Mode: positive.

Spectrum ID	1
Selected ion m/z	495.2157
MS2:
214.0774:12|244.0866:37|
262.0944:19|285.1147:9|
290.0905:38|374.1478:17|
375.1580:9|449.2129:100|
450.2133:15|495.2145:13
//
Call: Neutral losses: CH2O2 to 449.2129. Candidate ion formulas, none certain: C24H35N2O7S+ (score 0.14, explains 97%). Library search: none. It comes off at 0.8 min.

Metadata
Instrument: maXis
Preparation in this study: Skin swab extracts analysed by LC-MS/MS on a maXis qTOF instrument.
This injection: run type: pooled QC
Dataset: skin swabs
